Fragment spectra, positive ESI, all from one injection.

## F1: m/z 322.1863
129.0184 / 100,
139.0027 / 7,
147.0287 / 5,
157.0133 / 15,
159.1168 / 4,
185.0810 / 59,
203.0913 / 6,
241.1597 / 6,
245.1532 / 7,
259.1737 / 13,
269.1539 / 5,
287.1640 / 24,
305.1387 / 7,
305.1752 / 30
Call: Best ion formula, uncertain: C14H28NO7+. Another ion of the same compound would help confirm this. Eluted at 8.5 min.

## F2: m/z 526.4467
81.0706 / 13 (C6H9+),
83.0862 / 13 (C6H11+),
95.0860 / 30 (C7H11+),
97.1018 / 12 (C7H13+),
109.1016 / 25 (C8H13+),
119.0860 / 7 (C9H11+),
133.1012 / 11 (C10H13+),
147.1169 / 9 (C11H15+),
175.1483 / 50 (C13H19+),
193.1590 / 31 (C13H21O+),
210.1855 / 8 (C13H24NO+),
211.1691 / 17 (C13H23O2+),
228.1959 / 100 (C13H26NO2+),
281.2486 / 6 (C18H33O2+)
Call: Best ion formula, uncertain: C31H60NO5+. A better scan would help confirm this. Eluted at 11.7 min.

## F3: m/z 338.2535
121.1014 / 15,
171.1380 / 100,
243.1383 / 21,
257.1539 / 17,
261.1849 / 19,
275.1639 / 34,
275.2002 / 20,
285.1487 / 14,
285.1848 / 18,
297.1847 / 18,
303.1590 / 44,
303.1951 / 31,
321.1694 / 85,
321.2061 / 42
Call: Best ion formula, uncertain: C16H36NO6+. Eluted at 9.1 min.

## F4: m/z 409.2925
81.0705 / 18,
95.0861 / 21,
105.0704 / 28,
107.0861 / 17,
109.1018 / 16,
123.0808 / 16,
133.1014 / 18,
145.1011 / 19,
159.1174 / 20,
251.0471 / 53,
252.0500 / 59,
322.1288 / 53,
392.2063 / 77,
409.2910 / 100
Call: By mass alone: 159.1174 C12H15+, 133.1014 C10H13+, 123.0808 C8H11O+, 109.1018 C8H13+, 107.0861 C8H11+, 105.0704 C8H9+, 95.0861 C7H11+, 81.0705 C6H9+. No formula scored well. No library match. Eluted at 10.5 min.

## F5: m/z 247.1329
107.0859 / 15 (C8H11+ (loss of C7H8O3)),
119.0858 / 19 (C9H11+ (loss of C6H8O3)),
124.0872 / 57,
135.0805 / 20 (C9H11O+ (loss of C6H8O2)),
137.0598 / 33 (C8H9O2+ (loss of C7H10O)),
137.0962 / 40 (C9H13O+ (loss of C6H6O2)),
159.1169 / 26 (C12H15+ (loss of C3H4O3)),
163.0392 / 31 (C9H7O3+ (loss of C6H12)),
163.0755 / 25 (C10H11O2+ (loss of C5H8O)),
173.1325 / 20 (C13H17+ (loss of C2H2O3)),
187.1118 / 38 (C13H15O+ (loss of C2H4O2)),
201.1275 / 39 (C14H17O+ (loss of CH2O2)),
229.1221 / 38 (C15H17O2+ (loss of H2O)),
247.1337 / 100 (precursor)
Call: The ion is C15H19O3+. Eluted at 7.8 min.

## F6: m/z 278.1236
87.0448 / 20 (C4H7O2+ (loss of C7H13NO5)),
95.0496 / 19 (C6H7O+ (loss of C5H13NO6)),
98.0609 / 22 (C5H8NO+ (loss of C6H12O6)),
99.0447 / 18 (C5H7O2+ (loss of C6H13NO5)),
111.0448 / 24 (C6H7O2+ (loss of C5H13NO5)),
114.0553 / 27 (C5H8NO2+ (loss of C6H12O5)),
116.0708 / 35 (C5H10NO2+ (loss of C6H10O5)),
126.0553 / 77 (C6H8NO2+ (loss of C5H12O5)),
130.0864 / 26 (C6H12NO2+ (loss of C5H8O5)),
156.0657 / 52 (C7H10NO3+ (loss of C4H10O4)),
215.1035 / 100,
242.1023 / 23 (C11H16NO5+ (loss of 2 H2O)),
246.0980 / 20 (C10H16NO6+ (loss of CH4O)),
260.1137 / 46 (C11H18NO6+ (loss of H2O))
Call: Best ion formula, uncertain: C11H20NO7+. Eluted at 0.8 min.

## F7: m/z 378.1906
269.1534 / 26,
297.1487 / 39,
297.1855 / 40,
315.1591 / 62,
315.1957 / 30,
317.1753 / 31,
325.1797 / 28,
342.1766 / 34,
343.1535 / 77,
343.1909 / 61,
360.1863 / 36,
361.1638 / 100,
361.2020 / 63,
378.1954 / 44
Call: Likely formula C20H24O6 ([M+NH4]+, ion C20H28NO6+). Eluted at 8.4 min.

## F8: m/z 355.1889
81.0705 / 5 (C6H9+),
95.0858 / 7 (C7H11+),
105.0704 / 5 (C8H9+),
107.0861 / 6 (C8H11+),
119.0858 / 6 (C9H11+),
121.1015 / 6 (C9H13+),
133.1017 / 6 (C10H13+),
145.1015 / 5,
157.1017 / 5 (C12H13+ (loss of C8H15NaO4)),
173.1326 / 5 (C13H17+ (loss of C7H11NaO4)),
295.1691 / 5,
309.1855 / 9,
337.1805 / 10,
355.1895 / 100 (precursor)
Call: Best ion formula, uncertain: C20H28NaO4+. A better scan would help confirm this. Eluted at 9.5 min.

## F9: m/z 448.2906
81.0706 / 17 (C6H9+),
89.0604 / 18 (C4H9O2+),
95.0860 / 20 (C7H11+),
107.0862 / 15 (C8H11+),
109.1017 / 18 (C8H13+),
121.1015 / 14 (C9H13+),
129.0185 / 100 (C5H5O4+),
133.1014 / 11 (C10H13+),
139.0027 / 29,
157.0132 / 71 (C6H5O5+),
185.0811 / 67 (C9H13O4+),
217.0347 / 22 (C8H9O7+),
259.1540 / 26 (C13H23O5+ (loss of C9H19NO3)),
353.2459 / 11
Call: Best ion formula, uncertain: C22H42NO8+. Eluted at 10.8 min.

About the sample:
Source given for the study: environmental samples
MS platform: Q Exactive
Preparation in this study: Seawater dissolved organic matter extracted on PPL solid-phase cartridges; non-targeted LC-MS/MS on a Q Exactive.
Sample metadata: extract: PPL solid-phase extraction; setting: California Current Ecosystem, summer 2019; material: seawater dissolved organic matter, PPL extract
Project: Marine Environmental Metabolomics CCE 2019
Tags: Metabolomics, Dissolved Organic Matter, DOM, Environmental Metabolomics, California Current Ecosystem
